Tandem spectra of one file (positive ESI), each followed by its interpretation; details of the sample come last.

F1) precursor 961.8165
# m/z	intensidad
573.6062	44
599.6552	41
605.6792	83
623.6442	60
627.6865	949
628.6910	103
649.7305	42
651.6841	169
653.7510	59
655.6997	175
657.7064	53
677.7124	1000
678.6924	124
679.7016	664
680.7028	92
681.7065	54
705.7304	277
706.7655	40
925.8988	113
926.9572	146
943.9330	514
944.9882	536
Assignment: Ion formula C61H110NaO6+; adduct and structure open. A better scan would help confirm this. Retention 29.1 min.

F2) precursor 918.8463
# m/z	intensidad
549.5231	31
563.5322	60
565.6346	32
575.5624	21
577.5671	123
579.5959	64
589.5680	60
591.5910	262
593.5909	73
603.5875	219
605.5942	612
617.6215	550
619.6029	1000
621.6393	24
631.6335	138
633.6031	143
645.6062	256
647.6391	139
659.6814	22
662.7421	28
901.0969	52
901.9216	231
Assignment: Ion formula C58H112NO6+; adduct and structure open. Likely class: Glycerolipids. A better scan would help confirm this. Retention 29.2 min.
Peak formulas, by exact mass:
645.6062: C42H79NO3+•
619.6029: C41H79O3+
617.6215: C42H81O2+

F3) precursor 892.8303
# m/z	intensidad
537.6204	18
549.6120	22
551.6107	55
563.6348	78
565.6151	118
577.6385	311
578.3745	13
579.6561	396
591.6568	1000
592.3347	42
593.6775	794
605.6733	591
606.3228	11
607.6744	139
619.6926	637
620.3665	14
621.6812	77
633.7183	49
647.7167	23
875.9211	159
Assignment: Best ion formula, uncertain: C56H110NO6+. A better scan would help confirm this. Retention 29.2 min.

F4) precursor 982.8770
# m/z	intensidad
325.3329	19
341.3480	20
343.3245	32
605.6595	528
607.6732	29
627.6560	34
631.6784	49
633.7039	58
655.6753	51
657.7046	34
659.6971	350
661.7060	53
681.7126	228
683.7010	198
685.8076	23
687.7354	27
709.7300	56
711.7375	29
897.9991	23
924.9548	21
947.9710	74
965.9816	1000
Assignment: Ion formula C63H116NO6+; adduct and structure open. Retention 29.2 min.

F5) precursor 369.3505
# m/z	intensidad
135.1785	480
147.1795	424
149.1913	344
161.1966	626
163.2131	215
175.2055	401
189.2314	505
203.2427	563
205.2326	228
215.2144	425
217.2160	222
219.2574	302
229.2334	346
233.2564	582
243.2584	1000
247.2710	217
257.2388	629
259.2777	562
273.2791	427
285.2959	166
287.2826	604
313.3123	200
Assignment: Ion formula C27H45+; adduct and structure open. A better scan would help confirm this. Some main peaks are unassigned, so the spectrum may be mixed. Retention 29.2 min.

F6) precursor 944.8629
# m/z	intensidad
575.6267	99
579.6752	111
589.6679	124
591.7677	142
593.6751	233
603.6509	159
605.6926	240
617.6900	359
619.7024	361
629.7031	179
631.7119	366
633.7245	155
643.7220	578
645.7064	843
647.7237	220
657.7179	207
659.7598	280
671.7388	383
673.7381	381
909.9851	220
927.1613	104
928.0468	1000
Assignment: Best ion formula, uncertain: C60H114NO6+. Retention 29.2 min.

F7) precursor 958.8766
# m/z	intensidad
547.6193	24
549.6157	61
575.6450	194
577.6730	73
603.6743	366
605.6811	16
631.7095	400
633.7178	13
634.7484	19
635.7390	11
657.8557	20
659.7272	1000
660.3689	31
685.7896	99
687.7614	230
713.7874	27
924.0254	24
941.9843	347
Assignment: Ion formula C61H116NO6+; adduct and structure open. Likely class: Glycerolipids. A better scan would help confirm this. Retention 29.3 min.
Peak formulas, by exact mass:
631.7095: C45H91+

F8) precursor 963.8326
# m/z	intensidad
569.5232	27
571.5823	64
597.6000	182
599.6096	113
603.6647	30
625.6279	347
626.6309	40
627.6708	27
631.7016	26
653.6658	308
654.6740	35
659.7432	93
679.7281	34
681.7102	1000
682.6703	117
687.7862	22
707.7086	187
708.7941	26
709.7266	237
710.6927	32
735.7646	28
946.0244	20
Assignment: Best ion formula, uncertain: C61H112NaO6+. Retention 29.3 min.
Peak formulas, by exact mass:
707.7086: C50H91O+
681.7102: C45H93O3+
659.7432: C47H95+
625.6279: C44H81O+
571.5823: C40H75O+

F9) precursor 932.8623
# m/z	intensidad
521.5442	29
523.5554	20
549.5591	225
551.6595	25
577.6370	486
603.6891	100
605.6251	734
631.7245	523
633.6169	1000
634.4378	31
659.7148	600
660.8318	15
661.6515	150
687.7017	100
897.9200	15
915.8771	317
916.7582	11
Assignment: Best ion formula, uncertain: C59H114NO6+. Retention 29.3 min.

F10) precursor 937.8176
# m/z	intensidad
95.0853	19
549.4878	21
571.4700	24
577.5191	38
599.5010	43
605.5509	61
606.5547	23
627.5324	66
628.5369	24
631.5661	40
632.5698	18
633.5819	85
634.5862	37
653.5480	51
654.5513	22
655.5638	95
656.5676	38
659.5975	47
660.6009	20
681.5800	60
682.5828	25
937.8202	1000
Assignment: C59H110NaO6+; most likely C59H110O6 as [M+Na]+. No structure assigned. Likely class: Glycerolipids. Retention 29.3 min.
Peak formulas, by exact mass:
937.8202: precursor
681.5800: C43H78NaO4+
659.5975: C43H79O4+
653.5480: C41H74NaO4+
633.5819: C41H77O4+
631.5661: C41H75O4+
605.5509: C39H73O4+
577.5191: C37H69O4+
549.4878: C35H65O4+
95.0853: C7H11+

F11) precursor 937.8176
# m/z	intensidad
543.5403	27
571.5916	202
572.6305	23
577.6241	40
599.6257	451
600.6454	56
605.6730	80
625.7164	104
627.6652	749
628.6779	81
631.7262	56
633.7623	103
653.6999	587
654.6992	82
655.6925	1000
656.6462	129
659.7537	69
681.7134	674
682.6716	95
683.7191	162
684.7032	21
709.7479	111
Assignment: Ion formula C59H110NaO6+; adduct and structure open. A better scan would help confirm this. Retention 29.3 min.

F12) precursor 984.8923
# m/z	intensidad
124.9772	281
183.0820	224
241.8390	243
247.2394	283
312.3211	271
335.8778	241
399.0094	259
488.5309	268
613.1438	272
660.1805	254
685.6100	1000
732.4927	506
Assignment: Best ion formula, uncertain: C63H118NO6+. Retention 29.4 min.

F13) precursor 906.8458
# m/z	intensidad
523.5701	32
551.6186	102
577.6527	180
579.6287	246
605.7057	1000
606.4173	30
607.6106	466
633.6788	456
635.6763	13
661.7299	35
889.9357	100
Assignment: Best ion formula, uncertain: C57H112NO6+. Retention 29.4 min.

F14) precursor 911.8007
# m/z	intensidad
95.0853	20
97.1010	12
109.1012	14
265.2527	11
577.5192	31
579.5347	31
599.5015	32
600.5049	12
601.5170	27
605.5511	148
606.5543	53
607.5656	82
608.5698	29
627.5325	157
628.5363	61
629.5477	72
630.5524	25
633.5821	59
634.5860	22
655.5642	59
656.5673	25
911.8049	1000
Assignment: C57H108NaO6+; most likely C57H108O6 as [M+Na]+. No structure assigned. Likely class: Glycerolipids. Retention 29.4 min.
Peak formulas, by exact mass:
911.8049: precursor
655.5642: C41H76NaO4+
633.5821: C41H77O4+
627.5325: C39H72NaO4+
605.5511: C39H73O4+
599.5015: C37H68NaO4+
579.5347: C37H71O4+
577.5192: C37H69O4+
265.2527: C18H33O+
109.1012: C8H13+
97.1010: C7H13+
95.0853: C7H11+

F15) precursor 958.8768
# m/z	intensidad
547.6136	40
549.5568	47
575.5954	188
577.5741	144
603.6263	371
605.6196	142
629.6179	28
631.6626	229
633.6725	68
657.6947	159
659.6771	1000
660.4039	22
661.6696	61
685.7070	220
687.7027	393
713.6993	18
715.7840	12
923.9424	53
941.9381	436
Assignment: Ion formula C61H116NO6+; adduct and structure open. A better scan would help confirm this. Retention 29.4 min.

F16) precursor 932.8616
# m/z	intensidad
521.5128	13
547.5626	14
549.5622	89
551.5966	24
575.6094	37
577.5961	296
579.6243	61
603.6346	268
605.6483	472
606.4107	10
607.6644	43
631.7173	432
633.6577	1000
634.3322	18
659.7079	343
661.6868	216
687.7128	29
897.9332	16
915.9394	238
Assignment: Best ion formula, uncertain: C59H114NO6+. A better scan would help confirm this. Retention 29.5 min.

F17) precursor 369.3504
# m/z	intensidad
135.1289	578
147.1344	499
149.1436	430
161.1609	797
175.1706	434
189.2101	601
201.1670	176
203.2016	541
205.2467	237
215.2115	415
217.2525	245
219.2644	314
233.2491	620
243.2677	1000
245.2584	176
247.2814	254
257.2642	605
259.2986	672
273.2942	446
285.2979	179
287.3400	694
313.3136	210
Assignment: Ion formula C27H45+; adduct and structure open. A better scan would help confirm this. Some main peaks are unassigned, so the spectrum may be mixed. Retention 29.5 min.

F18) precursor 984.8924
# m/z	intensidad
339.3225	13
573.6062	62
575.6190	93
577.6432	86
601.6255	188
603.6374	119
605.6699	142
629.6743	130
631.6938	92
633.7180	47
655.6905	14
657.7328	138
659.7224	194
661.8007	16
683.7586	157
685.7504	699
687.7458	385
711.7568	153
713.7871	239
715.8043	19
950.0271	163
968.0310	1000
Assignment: Best ion formula, uncertain: C63H118NO6+. Retention 29.5 min.

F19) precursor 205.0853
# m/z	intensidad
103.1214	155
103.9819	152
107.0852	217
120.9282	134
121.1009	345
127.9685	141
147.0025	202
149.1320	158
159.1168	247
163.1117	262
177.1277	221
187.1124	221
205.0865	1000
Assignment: Best ion formula, uncertain: C12H13O3+. A better scan would help confirm this. Retention 29.6 min.

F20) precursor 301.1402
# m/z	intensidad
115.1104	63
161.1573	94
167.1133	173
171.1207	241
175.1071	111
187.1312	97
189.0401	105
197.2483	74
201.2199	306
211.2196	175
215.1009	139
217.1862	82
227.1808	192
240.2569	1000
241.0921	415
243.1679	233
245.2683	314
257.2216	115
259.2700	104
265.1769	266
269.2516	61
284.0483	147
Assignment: Best ion formula, uncertain: C16H22NaO4+. A better scan would help confirm this. Retention 29.6 min.

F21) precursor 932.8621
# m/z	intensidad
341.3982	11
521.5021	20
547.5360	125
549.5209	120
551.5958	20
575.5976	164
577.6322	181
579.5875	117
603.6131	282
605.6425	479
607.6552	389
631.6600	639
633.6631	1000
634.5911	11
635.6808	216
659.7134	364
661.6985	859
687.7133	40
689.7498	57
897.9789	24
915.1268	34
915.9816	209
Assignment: Best ion formula, uncertain: C59H114NO6+. Retention 29.7 min.

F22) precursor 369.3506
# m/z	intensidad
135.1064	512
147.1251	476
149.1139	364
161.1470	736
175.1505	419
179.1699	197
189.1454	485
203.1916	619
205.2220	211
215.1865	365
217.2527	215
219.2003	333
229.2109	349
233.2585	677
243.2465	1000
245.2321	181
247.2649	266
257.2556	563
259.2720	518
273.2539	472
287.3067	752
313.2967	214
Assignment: Ion formula C27H45+; adduct and structure open. A better scan would help confirm this. Some main peaks are unassigned, so the spectrum may be mixed. Retention 29.7 min.

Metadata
Organism: Homo sapiens
Acquired on: LTQ Orbitrap Velos
Material: hepatocarcinoma cell line cells
Extract: chloroform/methanol lipid phase (MPLEx)
Treatment: Ebola virus infection
Time: 48 h
Method: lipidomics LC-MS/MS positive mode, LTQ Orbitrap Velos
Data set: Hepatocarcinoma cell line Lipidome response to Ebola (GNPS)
